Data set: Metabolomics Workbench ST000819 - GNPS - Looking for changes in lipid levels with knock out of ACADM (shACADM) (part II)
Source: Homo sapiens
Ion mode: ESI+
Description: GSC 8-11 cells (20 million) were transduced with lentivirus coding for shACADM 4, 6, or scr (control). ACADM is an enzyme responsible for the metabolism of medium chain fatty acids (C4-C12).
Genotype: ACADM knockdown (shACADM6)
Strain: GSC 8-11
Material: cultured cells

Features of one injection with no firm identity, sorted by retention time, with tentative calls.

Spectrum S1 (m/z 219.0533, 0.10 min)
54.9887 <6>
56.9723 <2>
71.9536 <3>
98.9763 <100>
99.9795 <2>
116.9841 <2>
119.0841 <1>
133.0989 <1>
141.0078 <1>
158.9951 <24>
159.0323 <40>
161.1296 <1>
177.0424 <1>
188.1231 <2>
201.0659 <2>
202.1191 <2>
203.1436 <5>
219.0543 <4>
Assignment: Reads as metal adduct ion. Confidence 0.60.

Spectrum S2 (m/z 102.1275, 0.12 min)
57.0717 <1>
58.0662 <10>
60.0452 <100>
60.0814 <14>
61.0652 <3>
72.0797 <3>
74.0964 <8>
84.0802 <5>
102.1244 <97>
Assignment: Losses from the precursor: C3H6 to 60.0814. Small ions: 74.0964 C4H12N+, 60.0814 C3H10N+.

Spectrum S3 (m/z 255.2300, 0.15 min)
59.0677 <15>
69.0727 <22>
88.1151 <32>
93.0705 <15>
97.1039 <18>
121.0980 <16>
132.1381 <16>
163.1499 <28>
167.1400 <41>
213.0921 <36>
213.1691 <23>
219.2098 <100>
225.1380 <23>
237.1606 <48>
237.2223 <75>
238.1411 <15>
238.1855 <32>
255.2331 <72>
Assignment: Losses from the precursor: 2 H2O to 219.2098.

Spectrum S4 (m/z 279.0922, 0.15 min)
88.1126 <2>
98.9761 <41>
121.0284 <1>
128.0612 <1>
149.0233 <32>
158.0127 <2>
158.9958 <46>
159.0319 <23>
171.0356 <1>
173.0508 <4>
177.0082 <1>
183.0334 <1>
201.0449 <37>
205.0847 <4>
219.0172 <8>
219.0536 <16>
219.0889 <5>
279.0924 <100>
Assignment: Losses from the precursor: C6H6 to 201.0449. Ion formula C18H16OP+; adduct and structure open. Some main peaks are unassigned, so the spectrum may be mixed.

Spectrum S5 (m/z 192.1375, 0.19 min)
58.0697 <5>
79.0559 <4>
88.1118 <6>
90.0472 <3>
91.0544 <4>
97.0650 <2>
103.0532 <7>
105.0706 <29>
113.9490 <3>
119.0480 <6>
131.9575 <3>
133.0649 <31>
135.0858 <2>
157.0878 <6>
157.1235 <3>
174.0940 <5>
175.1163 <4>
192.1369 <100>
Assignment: Losses from the precursor: C3H9N to 133.0649. Fragment formulas: 133.0649 C9H9O+, 119.0480 C8H7O+, 105.0706 C8H9+, 103.0532 C8H7+, 91.0544 C7H7+, 88.1118 C5H14N+. C12H18NO+; most likely C12H17NO as [M+H]+. No structure assigned. Confidence 0.89.

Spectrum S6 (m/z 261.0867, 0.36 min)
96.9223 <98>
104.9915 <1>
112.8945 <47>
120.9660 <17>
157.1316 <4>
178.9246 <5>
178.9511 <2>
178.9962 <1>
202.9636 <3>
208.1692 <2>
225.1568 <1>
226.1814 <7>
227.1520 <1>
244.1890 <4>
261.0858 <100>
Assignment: Reads as inorganic or metal-containing ion. Confidence 0.80.

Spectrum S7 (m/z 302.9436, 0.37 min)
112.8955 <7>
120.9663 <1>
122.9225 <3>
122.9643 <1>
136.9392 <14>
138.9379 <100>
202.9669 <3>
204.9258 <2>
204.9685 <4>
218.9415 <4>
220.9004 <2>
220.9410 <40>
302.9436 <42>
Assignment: Reads as inorganic or metal-containing ion. Confidence 0.80.

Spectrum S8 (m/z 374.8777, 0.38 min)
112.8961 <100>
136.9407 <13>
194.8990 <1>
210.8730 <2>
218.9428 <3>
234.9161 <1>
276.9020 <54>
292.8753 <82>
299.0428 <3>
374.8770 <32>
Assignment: Reads as inorganic or metal-containing ion. Confidence 0.80.

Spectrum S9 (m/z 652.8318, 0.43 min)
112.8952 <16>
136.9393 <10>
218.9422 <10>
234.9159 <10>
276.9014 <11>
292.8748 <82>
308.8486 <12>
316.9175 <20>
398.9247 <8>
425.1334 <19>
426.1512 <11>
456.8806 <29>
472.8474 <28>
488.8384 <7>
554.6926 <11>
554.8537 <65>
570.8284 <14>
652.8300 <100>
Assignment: Reads as inorganic or metal-containing ion. Confidence 0.80.

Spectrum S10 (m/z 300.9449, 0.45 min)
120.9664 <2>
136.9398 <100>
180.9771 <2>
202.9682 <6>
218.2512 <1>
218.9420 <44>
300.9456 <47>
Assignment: Reads as inorganic or metal-containing ion. Confidence 0.80.

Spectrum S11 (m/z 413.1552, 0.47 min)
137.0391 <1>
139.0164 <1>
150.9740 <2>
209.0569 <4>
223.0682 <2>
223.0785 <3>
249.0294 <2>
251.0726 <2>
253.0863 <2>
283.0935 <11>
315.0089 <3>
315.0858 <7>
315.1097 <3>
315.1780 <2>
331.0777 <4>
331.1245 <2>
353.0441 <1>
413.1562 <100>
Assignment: Fragments: 331.0777 C15H16NaO7+, 315.0858 C17H15O6+, 283.0935 C15H16NaO4+, 209.0569 C12H10NaO2+. Tentative composition C21H26NaO7+. Confidence 0.77.

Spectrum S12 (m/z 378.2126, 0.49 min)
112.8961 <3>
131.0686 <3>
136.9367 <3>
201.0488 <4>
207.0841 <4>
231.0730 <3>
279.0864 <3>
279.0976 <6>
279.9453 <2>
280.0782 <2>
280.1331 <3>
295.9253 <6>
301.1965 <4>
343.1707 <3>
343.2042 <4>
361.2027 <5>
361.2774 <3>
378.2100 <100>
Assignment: No annotation.

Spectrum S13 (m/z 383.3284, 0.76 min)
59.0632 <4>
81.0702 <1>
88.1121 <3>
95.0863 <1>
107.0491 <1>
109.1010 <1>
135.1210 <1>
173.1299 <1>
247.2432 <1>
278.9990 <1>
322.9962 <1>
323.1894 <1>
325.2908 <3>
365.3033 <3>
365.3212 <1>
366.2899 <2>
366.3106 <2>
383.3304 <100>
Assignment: Tentative composition C27H43O+. The call may need more than this one scan.

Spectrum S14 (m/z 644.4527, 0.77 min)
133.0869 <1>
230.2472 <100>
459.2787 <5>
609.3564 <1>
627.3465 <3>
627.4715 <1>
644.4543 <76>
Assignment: Formula candidates: C31H66NO12+ (score 0.11, explains 78%).

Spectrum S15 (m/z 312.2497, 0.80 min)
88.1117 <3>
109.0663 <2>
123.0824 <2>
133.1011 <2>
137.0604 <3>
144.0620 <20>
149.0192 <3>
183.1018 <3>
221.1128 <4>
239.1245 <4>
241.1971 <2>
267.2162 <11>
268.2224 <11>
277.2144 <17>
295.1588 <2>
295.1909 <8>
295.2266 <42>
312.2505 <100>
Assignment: Losses from the precursor: H2O + NH3 to 277.2144. Small ions: 88.1117 C5H14N+.

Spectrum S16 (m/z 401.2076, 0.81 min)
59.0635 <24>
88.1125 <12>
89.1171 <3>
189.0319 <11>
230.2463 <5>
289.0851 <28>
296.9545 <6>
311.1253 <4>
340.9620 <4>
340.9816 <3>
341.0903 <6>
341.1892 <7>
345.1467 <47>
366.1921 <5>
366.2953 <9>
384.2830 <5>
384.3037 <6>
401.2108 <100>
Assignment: Losses from the precursor: C4H8 to 345.1467. Small ions: 88.1125 C5H14N+.

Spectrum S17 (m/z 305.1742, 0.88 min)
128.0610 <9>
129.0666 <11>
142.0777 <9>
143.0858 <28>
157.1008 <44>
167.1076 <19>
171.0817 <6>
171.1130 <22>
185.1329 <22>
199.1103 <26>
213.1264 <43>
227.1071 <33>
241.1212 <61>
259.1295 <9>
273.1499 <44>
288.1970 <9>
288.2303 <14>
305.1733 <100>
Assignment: Tentative composition C18H25O4+. This scan alone may not settle the call. Confidence 0.77.

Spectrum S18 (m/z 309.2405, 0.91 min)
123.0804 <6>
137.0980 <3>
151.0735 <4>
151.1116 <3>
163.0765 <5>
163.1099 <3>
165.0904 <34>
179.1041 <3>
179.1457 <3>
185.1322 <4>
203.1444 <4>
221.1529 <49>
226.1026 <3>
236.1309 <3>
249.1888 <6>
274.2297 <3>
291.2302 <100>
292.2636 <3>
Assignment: Losses from the precursor: H2O to 291.2302. Tentative composition C19H33O3+. The call may need more than this one scan. Confidence 0.60.

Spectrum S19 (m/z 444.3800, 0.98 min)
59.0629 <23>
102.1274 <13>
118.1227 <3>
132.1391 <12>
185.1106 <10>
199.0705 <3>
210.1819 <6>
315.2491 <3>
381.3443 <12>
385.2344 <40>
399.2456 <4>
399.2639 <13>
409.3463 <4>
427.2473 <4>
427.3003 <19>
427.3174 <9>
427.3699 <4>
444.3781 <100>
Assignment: Small ions: 132.1391 C7H18NO+, 118.1227 C6H16NO+, 102.1274 C6H16N+.

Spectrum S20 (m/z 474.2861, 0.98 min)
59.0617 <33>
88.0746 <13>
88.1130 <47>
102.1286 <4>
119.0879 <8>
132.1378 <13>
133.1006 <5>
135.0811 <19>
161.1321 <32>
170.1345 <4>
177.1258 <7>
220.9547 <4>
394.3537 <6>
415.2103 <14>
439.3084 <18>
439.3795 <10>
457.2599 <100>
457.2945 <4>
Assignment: Losses from the precursor: NH3 to 457.2599. Peaks explained: 457.2599 C28H33N4O2+, 88.1130 C5H14N+. Tentative composition C28H36N5O2+. Confidence 0.54.

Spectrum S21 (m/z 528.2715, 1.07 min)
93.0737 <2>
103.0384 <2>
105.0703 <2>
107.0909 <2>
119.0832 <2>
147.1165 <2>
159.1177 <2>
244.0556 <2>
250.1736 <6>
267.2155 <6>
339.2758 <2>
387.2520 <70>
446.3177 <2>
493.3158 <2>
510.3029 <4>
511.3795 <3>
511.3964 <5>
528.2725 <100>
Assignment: Losses from the precursor: C2H8NO4P to 387.2520. Tentative composition C26H43NO8P+. Confidence 0.80.

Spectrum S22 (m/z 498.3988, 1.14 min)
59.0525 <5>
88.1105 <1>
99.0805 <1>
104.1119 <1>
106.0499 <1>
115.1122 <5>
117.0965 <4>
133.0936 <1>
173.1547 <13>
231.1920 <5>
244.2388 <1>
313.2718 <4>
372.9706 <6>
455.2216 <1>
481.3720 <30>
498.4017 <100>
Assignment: Losses from the precursor: NH3 to 481.3720. Small ions: 115.1122 C7H15O+.

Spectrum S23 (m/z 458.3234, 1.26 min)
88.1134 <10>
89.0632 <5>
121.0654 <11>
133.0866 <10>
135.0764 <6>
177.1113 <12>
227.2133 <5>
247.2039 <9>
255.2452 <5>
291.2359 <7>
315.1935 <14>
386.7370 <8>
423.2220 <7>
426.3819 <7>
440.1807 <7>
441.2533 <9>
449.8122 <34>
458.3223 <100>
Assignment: Losses from the precursor: C8H13NO5 to 255.2452. Small ions: 133.0866 C6H13O3+, 121.0654 C8H9O+. Commonly read as 133.0866 (polyethylene glycol unit), though other structures fit.

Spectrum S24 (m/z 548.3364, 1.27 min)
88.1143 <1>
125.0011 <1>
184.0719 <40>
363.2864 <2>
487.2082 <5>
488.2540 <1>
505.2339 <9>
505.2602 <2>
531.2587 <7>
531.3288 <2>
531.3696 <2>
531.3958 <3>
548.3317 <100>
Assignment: Tentative composition C27H51NO8P+. Confidence 0.82.

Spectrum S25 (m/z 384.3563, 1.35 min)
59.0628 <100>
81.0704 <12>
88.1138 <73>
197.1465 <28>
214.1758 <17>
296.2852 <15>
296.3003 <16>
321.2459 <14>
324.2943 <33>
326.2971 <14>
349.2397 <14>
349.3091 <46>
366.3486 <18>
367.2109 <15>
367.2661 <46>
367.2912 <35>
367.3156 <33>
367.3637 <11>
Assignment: Small ions: 81.0704 C6H9+.
